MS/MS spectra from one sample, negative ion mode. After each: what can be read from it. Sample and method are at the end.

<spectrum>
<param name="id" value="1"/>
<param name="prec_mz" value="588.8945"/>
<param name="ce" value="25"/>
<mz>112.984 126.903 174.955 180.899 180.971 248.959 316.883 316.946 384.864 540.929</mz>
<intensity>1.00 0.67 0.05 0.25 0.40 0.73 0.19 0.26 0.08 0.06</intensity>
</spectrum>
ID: Likely inorganic or metal-containing ion. Eluted at 13.4 min.

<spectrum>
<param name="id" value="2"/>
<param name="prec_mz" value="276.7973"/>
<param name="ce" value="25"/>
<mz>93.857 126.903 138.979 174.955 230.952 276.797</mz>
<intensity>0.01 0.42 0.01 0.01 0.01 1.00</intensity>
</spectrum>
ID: Likely inorganic or metal-containing ion. Eluted at 13.4 min.

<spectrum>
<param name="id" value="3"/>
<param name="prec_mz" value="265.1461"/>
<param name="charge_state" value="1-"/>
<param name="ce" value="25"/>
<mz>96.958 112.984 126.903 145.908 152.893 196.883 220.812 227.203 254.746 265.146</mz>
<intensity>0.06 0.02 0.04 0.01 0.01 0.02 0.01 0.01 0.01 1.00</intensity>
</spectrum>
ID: Likely inorganic or metal-containing ion. Eluted at 13.4 min.

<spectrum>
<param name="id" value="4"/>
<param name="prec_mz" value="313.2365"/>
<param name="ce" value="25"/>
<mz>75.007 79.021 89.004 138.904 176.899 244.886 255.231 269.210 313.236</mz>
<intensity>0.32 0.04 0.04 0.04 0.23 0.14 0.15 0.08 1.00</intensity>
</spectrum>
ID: Tentative composition C18H33O4-. Eluted at 13.3 min.

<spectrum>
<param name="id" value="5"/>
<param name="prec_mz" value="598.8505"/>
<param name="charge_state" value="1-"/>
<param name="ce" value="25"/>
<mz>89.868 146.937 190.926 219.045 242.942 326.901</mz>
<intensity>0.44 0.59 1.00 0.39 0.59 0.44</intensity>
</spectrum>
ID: Likely inorganic or metal-containing ion. Eluted at 13.4 min.

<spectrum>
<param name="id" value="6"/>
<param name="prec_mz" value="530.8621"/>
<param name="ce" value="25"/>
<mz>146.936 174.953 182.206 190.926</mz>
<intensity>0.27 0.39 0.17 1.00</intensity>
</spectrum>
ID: Likely inorganic or metal-containing ion. A better scan would help confirm this. Eluted at 13.4 min.

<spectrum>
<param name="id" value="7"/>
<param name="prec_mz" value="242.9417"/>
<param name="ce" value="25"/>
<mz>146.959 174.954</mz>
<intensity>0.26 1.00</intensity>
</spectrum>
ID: Likely inorganic or metal-containing ion. A better scan would help confirm this. Eluted at 13.4 min.

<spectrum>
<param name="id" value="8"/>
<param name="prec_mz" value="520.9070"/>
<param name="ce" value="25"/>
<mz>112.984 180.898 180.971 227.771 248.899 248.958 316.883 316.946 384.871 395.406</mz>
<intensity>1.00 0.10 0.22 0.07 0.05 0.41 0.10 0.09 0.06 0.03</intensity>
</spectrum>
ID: Likely inorganic or metal-containing ion. Eluted at 13.4 min.

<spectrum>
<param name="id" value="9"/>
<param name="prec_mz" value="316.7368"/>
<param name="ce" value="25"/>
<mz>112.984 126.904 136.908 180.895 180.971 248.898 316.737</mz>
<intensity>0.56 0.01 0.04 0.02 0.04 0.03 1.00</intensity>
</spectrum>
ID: Likely inorganic or metal-containing ion. The spectrum may be mixed. Eluted at 13.4 min.

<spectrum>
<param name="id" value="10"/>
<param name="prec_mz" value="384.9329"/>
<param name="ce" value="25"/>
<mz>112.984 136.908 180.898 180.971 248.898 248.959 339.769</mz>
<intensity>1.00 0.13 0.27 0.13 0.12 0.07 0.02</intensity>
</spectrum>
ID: Likely inorganic or metal-containing ion. Eluted at 13.4 min.

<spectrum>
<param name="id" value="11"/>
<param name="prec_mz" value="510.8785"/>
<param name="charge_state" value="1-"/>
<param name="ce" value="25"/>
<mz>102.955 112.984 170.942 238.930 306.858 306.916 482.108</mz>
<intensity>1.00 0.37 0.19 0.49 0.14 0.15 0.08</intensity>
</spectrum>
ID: Likely inorganic or metal-containing ion. Eluted at 13.4 min.

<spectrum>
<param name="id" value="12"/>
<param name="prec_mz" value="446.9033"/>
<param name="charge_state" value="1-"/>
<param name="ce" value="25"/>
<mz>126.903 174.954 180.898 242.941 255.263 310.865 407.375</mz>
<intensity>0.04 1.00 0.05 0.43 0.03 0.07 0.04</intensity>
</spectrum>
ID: Likely inorganic or metal-containing ion. Eluted at 13.4 min.

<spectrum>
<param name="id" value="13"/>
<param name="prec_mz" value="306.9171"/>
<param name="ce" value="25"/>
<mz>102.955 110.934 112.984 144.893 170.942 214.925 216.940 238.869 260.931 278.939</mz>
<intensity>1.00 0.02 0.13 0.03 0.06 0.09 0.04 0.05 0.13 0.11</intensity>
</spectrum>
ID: Likely inorganic or metal-containing ion. Eluted at 13.4 min.

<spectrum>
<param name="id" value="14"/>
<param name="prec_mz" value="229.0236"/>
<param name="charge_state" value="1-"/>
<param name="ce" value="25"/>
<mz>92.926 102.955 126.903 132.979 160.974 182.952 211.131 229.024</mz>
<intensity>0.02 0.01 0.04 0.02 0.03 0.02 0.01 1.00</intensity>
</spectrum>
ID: Likely inorganic or metal-containing ion. Eluted at 13.4 min.

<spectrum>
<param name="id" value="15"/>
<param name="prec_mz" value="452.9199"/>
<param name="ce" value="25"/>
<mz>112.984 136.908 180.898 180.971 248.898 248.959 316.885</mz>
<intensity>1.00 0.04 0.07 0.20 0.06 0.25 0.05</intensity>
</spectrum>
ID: Likely inorganic or metal-containing ion. Eluted at 13.4 min.

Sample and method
Organism: Mus musculus
MS platform: Thermo Q Exactive Plus Orbitrap
Preparation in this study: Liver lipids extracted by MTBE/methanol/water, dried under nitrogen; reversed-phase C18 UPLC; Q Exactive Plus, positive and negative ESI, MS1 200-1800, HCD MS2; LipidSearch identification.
Genotype: wild type
Material: liver
Time: 16 weeks
Treatment: normal diet
Method: negative mode, reversed phase C18
Title: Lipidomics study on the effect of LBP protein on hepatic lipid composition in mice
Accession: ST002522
